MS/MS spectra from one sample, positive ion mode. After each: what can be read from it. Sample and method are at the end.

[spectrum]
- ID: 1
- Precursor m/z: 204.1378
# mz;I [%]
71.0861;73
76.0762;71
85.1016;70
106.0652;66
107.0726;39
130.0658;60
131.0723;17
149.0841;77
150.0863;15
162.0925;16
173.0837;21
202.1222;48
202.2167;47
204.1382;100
C13H18NO+; most likely C13H17NO as [M+H]+. No structure assigned. Estimated probability 0.81. RT = 10.9 min.
Peaks: 71.0861 C5H11+ | 76.0762 C3H10NO+ | 85.1016 C6H13+ | 106.0652 C7H8N+ | 107.0726 C7H9N+• | 130.0658 C9H8N+ | 131.0723 C9H9N+• | 149.0841 C9H11NO+• | 162.0925 C10H12NO+ | 204.1382 precursor

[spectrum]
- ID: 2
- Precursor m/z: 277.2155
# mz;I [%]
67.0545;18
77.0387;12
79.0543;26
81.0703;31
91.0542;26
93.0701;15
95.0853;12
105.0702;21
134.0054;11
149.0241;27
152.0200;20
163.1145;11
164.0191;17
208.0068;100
Ion formula C18H29O2+; adduct and structure open. Some main peaks are unassigned, so the spectrum may be mixed. RT = 10.8 min

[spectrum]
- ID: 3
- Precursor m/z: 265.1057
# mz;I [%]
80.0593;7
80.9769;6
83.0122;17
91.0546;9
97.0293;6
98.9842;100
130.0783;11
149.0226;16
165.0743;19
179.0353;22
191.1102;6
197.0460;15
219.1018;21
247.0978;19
C14H17O5+; most likely C14H16O5 as [M+H]+. No structure assigned. RT = 11.1 min

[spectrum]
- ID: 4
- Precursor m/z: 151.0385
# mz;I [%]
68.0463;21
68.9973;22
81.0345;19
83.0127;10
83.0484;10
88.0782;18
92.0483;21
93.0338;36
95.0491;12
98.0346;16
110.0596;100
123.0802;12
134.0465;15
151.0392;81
Best ion formula, uncertain: C8H7O3+. Some main peaks are unassigned, so the spectrum may be mixed. RT = 9.8 min

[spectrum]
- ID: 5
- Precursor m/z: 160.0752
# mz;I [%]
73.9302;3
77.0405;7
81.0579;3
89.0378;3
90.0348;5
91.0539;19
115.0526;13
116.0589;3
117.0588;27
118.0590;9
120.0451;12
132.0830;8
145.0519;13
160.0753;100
C10H10NO+; most likely C10H9NO as [M+H]+. No structure assigned. RT = 10.3 min

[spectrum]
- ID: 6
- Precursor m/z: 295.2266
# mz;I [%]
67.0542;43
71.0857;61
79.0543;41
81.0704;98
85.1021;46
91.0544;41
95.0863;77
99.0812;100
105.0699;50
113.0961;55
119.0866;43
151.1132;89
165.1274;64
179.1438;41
Best ion formula, uncertain: C18H31O3+. Another ion of the same compound would help confirm this. Estimated probability 0.61. RT = 10.8 min.
Peaks: 67.0542 C5H7+ | 71.0857 C5H11+ | 79.0543 C6H7+ | 81.0704 C6H9+ | 85.1021 C6H13+ | 91.0544 C7H7+ | 95.0863 C7H11+ | 99.0812 C6H11O+ | 105.0699 C8H9+ | 113.0961 C7H13O+ | 119.0866 C9H11+ | 165.1274 C11H17O+ | 179.1438 C12H19O+

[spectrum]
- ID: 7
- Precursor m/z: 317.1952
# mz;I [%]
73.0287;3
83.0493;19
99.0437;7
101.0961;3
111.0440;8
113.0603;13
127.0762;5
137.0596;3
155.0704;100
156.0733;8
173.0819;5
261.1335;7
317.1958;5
Best ion formula, uncertain: C16H29O6+. Estimated probability 0.81. RT = 11.1 min.
Peaks: 83.0493 C5H7O+ | 99.0437 C5H7O2+ | 111.0440 C6H7O2+ | 113.0603 C6H9O2+ | 127.0762 C7H11O2+ | 155.0704 C8H11O3+ | 173.0819 C8H13O4+ | 261.1335 C12H21O6+ | 317.1958 precursor
Chance of each structure for C16H30O7 [M+H-H2O]+: 18% 6-[2-[2-(2-butoxyethoxy)ethoxy]ethoxy]-6-oxohexanoic acid, CCCCOCCOCCOCCOC(=O)CCCCC(=O)O | 6% CCCCOCCOCCOC(=O)CCCCC(=O)OCCO (in silico) | 76% not listed

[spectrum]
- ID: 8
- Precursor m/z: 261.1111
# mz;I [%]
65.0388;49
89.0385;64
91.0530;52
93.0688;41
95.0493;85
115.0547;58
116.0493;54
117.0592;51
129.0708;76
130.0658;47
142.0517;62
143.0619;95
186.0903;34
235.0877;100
Best ion formula, uncertain: C15H17O4+. RT = 10.2 min

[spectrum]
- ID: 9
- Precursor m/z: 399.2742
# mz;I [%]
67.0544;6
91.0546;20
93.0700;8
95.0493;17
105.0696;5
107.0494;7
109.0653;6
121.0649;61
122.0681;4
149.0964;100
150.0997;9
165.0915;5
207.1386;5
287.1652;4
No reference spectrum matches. No formula scored well. By mass alone: 149.0964 C10H13O+, 109.0653 C7H9O+, 107.0494 C7H7O+, 93.0700 C7H9+, 91.0546 C7H7+, 67.0544 C5H7+. Commonly read as 91.0546 (benzyl or tropylium), though other structures fit. RT = 10.6 min

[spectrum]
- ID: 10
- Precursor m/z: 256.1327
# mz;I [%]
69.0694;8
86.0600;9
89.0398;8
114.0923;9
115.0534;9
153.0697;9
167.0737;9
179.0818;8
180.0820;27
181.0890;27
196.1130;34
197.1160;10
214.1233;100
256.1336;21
C16H18NO2+; most likely C16H17NO2 as [M+H]+. No structure assigned. Estimated probability 0.80. RT = 10.1 min.
Peaks: 69.0694 C5H9+ | 86.0600 C4H8NO+ | 114.0923 C6H12NO+ | 115.0534 C9H7+ | 153.0697 C12H9+ | 181.0890 C13H11N+• | 196.1130 C14H14N+ | 214.1233 C14H16NO+ | 256.1336 precursor
Chance of each structure for C16H17NO2 [M+H]+: 5% N-hydroxy-N-[2-methyl-4-(2-methylphenyl)phenyl]acetamide, CC(=O)N(O)c1ccc(-c2ccccc2C)cc1C | 4% CC(=O)Nc1ccc(-c2cccc(O)c2C)cc1C (in silico) | 3% CC(=O)Nc1c(C)cc(-c2ccccc2C)cc1O (in silico) | 88% not listed

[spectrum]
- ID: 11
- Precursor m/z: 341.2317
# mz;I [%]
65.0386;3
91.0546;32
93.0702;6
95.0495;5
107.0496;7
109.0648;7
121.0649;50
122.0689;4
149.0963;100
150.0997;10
Best ion formula, uncertain: C19H33O5+. Estimated probability 0.69. RT = 10.0 min.
Peaks: 91.0546 C7H7+ | 93.0702 C7H9+ | 95.0495 C6H7O+ | 107.0496 C7H7O+ | 109.0648 C7H9O+ | 121.0649 C8H9O+ | 149.0963 C10H13O+

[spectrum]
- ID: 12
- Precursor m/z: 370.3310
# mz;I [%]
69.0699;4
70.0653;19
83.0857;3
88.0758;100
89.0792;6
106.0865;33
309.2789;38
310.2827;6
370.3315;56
Likely the lipid FA 18:1 amide of diethanolamine (C22H43NO3, [M+H]+). Estimated probability 0.75. RT = 10.0 min.
Peaks: 70.0653 C4H8N+ | 88.0758 C4H10NO+ | 106.0865 C4H12NO2+ | 309.2789 C20H37O2+ | 370.3315 precursor

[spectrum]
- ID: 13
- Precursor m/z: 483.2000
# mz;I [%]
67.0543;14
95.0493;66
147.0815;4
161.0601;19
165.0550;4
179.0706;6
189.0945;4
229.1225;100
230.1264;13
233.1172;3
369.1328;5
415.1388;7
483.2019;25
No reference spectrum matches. Ranked ion formulas (unconfirmed): C28H27N4O4+ 0.10. By mass alone: 67.0543 C5H7+. RT = 10.0 min

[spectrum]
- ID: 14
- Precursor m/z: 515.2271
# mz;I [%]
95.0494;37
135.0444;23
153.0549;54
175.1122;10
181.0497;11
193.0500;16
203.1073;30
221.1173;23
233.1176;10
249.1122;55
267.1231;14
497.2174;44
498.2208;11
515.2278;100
C28H35O9+; most likely C28H34O9 as [M+H]+. No structure assigned. Estimated probability 0.84. RT = 10.2 min.
Peaks: 95.0494 C6H7O+ | 135.0444 C8H7O2+ | 153.0549 C8H9O3+ | 175.1122 C12H15O+ | 181.0497 C9H9O4+ | 193.0500 C10H9O4+ | 203.1073 C13H15O2+ | 221.1173 C13H17O3+ | 233.1176 C14H17O3+ | 249.1122 C14H17O4+ | 267.1231 C14H19O5+ | 497.2174 C28H33O8+ | 515.2278 precursor
Chance of each structure for C28H34O9 [M+H]+: 40% CC=CC=CC(O)=C1C(=O)C(C)=C(O)C2(C)OC3(O)C(C)(O)C(=O)C(C(=O)CCC=CC)=C(O)C3(C)C12 | 60% not listed

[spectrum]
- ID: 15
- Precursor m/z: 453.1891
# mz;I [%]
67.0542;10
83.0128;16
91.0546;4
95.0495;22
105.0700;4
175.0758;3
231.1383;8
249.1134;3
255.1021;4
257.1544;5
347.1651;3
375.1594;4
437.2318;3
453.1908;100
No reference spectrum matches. Ranked ion formulas (unconfirmed): C26H29O7+ 0.85; C18H33N2O9S+ 0.10. Under C26H29O7+: fragment formulas: 375.1594 C24H23O4+, 347.1651 C23H23O3+, 257.1544 C17H21O2+, 255.1021 C16H15O3+, 249.1134 C14H17O4+, 231.1383 C15H19O2+, 175.0758 C11H11O2+, 105.0700 C8H9+, 95.0495 C6H7O+, 91.0546 C7H7+, 83.0128 C4H3O2+, 67.0542 C5H7+. RT = 10.3 min

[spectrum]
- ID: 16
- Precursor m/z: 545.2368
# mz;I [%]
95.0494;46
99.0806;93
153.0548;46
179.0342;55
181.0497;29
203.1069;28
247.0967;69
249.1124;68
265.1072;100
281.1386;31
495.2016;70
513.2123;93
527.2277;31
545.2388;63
C29H37O10+; most likely C29H36O10 as [M+H]+. No structure assigned. Estimated probability 0.85. RT = 10.1 min.
Peaks: 95.0494 C6H7O+ | 99.0806 C6H11O+ | 153.0548 C8H9O3+ | 179.0342 C9H7O4+ | 181.0497 C9H9O4+ | 203.1069 C13H15O2+ | 247.0967 C14H15O4+ | 249.1124 C14H17O4+ | 265.1072 C14H17O5+ | 281.1386 C15H21O5+ | 495.2016 C28H31O8+ | 513.2123 C28H33O9+ | 527.2277 C29H35O9+ | 545.2388 precursor

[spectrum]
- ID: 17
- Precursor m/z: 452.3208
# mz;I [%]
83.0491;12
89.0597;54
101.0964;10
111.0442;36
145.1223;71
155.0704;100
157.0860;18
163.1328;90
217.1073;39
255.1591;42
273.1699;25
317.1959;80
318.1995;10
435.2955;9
[M+NH4]+ of C22H42O8; best candidate, uncertain: Bis[2-(2-butoxyethoxy)ethyl] hexandioate, CCCCOCCOCCOC(=O)CCCCC(=O)OCCOCCOCCCC. Estimated probability 0.69. RT = 11.1 min.
Peaks: 83.0491 C5H7O+ | 89.0597 C4H9O2+ | 101.0964 C6H13O+ | 111.0442 C6H7O2+ | 145.1223 C8H17O2+ | 155.0704 C8H11O3+ | 157.0860 C8H13O3+ | 163.1328 C8H19O3+ | 217.1073 C10H17O5+ | 435.2955 C22H43O8+
Chance of each structure for C22H42O8 [M+NH4]+: 69% Bis[2-(2-butoxyethoxy)ethyl] hexandioate, CCCCOCCOCCOC(=O)CCCCC(=O)OCCOCCOCCCC | 3% bis[2-(2-butoxyethoxy)ethyl] 2-propylpropanedioate, CCCCOCCOCCOC(=O)C(CCC)C(=O)OCCOCCOCCCC | 28% not listed

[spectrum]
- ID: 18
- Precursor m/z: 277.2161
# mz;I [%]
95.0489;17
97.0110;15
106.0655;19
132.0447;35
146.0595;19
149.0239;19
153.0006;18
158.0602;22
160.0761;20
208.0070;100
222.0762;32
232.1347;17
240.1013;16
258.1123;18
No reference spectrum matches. No formula scored well. RT = 9.7 min

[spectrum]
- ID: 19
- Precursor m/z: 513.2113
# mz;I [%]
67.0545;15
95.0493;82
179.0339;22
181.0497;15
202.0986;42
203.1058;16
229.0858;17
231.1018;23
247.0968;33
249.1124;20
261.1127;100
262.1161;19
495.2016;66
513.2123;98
Best ion formula, uncertain: C28H33O9+. Estimated probability 0.84. RT = 10.3 min.
Peaks: 67.0545 C5H7+ | 95.0493 C6H7O+ | 179.0339 C9H7O4+ | 181.0497 C9H9O4+ | 202.0986 C13H14O2+• | 203.1058 C13H15O2+ | 229.0858 C14H13O3+ | 231.1018 C14H15O3+ | 247.0968 C14H15O4+ | 249.1124 C14H17O4+ | 261.1127 C15H17O4+ | 495.2016 C28H31O8+ | 513.2123 precursor

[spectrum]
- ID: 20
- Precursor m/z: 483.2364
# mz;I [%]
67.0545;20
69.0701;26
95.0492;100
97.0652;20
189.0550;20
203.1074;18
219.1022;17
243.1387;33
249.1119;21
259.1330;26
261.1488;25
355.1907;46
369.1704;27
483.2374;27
C28H35O7+; most likely C28H34O7 as [M+H]+. No structure assigned. Estimated probability 0.81. RT = 10.2 min.
Peaks: 67.0545 C5H7+ | 69.0701 C5H9+ | 95.0492 C6H7O+ | 97.0652 C6H9O+ | 189.0550 C11H9O3+ | 203.1074 C13H15O2+ | 219.1022 C13H15O3+ | 243.1387 C16H19O2+ | 249.1119 C14H17O4+ | 259.1330 C16H19O3+ | 261.1488 C16H21O3+ | 355.1907 C22H27O4+ | 369.1704 C22H25O5+ | 483.2374 precursor

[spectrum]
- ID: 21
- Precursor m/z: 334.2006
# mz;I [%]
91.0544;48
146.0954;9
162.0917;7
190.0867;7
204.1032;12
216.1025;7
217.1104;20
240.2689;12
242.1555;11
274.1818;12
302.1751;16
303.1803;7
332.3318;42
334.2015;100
Best ion formula, uncertain: C19H28NO4+. Estimated probability 0.60. RT = 9.9 min.
Peaks: 91.0544 C7H7+ | 162.0917 C10H12NO+ | 190.0867 C11H12NO2+ | 204.1032 C12H14NO2+ | 216.1025 C13H14NO2+ | 217.1104 C13H15NO2+• | 242.1555 C16H20NO+ | 274.1818 C17H24NO2+ | 302.1751 C18H24NO3+ | 334.2015 precursor

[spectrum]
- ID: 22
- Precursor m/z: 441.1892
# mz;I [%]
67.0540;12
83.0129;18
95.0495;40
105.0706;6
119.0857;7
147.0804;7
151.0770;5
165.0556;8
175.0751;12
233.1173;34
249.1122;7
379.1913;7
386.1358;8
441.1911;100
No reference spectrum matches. Ranked ion formulas (unconfirmed): C25H29O7+ 0.82. Under C25H29O7+: peaks explained: 379.1913 C24H27O4+, 249.1122 C14H17O4+, 233.1173 C14H17O3+, 175.0751 C11H11O2+, 165.0556 C9H9O3+, 147.0804 C10H11O+, 119.0857 C9H11+, 105.0706 C8H9+, 95.0495 C6H7O+, 83.0129 C4H3O2+, 67.0540 C5H7+. RT = 9.8 min

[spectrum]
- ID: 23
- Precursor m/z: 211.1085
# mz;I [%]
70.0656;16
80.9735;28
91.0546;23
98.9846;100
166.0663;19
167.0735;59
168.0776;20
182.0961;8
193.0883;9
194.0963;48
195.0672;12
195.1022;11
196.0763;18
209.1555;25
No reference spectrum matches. No formula scored well. By mass alone: 91.0546 C7H7+, 70.0656 C4H8N+. Commonly read as 91.0546 (benzyl or tropylium), 70.0656 (proline immonium), though other structures fit. RT = 10.8 min

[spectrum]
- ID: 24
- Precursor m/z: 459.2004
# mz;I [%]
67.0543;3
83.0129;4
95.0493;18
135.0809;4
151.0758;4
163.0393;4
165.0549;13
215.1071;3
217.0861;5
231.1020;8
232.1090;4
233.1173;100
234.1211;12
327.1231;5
Best ion formula, uncertain: C25H31O8+. Estimated probability 0.58. RT = 9.8 min.
Peaks: 95.0493 C6H7O+ | 165.0549 C9H9O3+ | 217.0861 C13H13O3+ | 231.1020 C14H15O3+ | 233.1173 C14H17O3+ | 327.1231 C19H19O5+

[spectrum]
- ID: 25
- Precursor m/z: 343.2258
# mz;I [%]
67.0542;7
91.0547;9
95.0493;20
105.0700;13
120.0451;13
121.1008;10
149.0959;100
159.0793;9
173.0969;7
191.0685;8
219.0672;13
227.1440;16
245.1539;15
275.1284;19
Best ion formula, uncertain: C22H31O3+. Estimated probability 0.68. RT = 11.0 min.
Peaks: 67.0542 C5H7+ | 91.0547 C7H7+ | 95.0493 C6H7O+ | 105.0700 C8H9+ | 121.1008 C9H13+ | 149.0959 C10H13O+ | 173.0969 C12H13O+ | 227.1440 C16H19O+ | 245.1539 C16H21O2+

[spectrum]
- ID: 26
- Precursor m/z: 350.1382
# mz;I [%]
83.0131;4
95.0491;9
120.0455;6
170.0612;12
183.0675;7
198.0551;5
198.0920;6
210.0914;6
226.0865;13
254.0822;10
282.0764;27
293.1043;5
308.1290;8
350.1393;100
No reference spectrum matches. Ranked ion formulas (unconfirmed): C21H20NO4+ 0.85. Under C21H20NO4+: peaks explained: 308.1290 C19H18NO3+, 282.0764 C16H12NO4+, 254.0822 C15H12NO3+, 226.0865 C14H12NO2+, 210.0914 C14H12NO+, 198.0920 C13H12NO+, 198.0551 C12H8NO2+, 170.0612 C11H8NO+, 95.0491 C6H7O+, 83.0131 C4H3O2+. Losses from the precursor: C2H2O to 308.1290, C5H8 to 282.0764. RT = 9.8 min

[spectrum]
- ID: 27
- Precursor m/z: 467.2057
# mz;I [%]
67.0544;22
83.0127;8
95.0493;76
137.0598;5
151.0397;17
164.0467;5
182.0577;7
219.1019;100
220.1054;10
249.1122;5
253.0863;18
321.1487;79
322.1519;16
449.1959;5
C27H31O7+; most likely C27H30O7 as [M+H]+. No structure assigned. Estimated probability 0.77. RT = 10.1 min.
Peaks: 67.0544 C5H7+ | 83.0127 C4H3O2+ | 95.0493 C6H7O+ | 137.0598 C8H9O2+ | 151.0397 C8H7O3+ | 219.1019 C13H15O3+ | 249.1122 C14H17O4+ | 253.0863 C16H13O3+ | 321.1487 C21H21O3+ | 449.1959 C27H29O6+

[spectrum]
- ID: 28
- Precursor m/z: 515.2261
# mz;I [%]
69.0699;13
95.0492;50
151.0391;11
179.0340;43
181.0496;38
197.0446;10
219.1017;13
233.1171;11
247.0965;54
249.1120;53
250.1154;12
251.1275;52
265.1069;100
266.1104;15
C28H35O9+; most likely C28H34O9 as [M+H]+. No structure assigned. Class: Organooxygen compounds. Estimated probability 0.81. RT = 10.9 min.
Peaks: 69.0699 C5H9+ | 95.0492 C6H7O+ | 151.0391 C8H7O3+ | 179.0340 C9H7O4+ | 181.0496 C9H9O4+ | 197.0446 C9H9O5+ | 219.1017 C13H15O3+ | 233.1171 C14H17O3+ | 247.0965 C14H15O4+ | 249.1120 C14H17O4+ | 251.1275 C14H19O4+ | 265.1069 C14H17O5+
Chance of each structure for C28H34O9 [M+H]+: 10% CC=CC=CC(=O)C1=C(O)C2(C)C3C(C(=O)CCC=CC)=C(O)C(C)=C(O)C3(C)OC2(O)C(C)(O)C1=O (in silico) | 90% not listed

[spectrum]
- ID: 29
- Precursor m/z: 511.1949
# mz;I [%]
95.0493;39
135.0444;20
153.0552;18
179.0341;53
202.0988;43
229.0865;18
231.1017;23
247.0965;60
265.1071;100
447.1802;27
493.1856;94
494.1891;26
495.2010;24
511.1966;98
C28H31O9+; most likely C28H30O9 as [M+H]+. No structure assigned. Estimated probability 0.82. RT = 9.8 min.
Peaks: 95.0493 C6H7O+ | 135.0444 C8H7O2+ | 153.0552 C8H9O3+ | 179.0341 C9H7O4+ | 202.0988 C13H14O2+• | 229.0865 C14H13O3+ | 231.1017 C14H15O3+ | 247.0965 C14H15O4+ | 265.1071 C14H17O5+ | 447.1802 C27H27O6+ | 493.1856 C28H29O8+ | 511.1966 precursor
Chance of each structure for C28H30O9 [M+H]+: 38% Physalin B, CC12C(=O)C=CCC1=CCC1C2CCC2(O)C(=O)OC3(C)C4CC5(C)C(COC16OC23C5C6=O)C(=O)O4 | 12% Physalin C, C=C1C(=O)OC2CC1(C)C1C(=O)C3(O)OC14C(O)(CCC1C3CC=C3CC=CC(=O)C31C)C(=O)OC24C | 50% not listed

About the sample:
Organism: Penicillium chrysogenum
Mass spectrometer: impact II
Preparation in this study: Fungal extracts analyzed on a Bruker Impact II QTOF mass spectrometer.
Material: fungal extract
Data set: Set of Amazonian fungal strains part 3
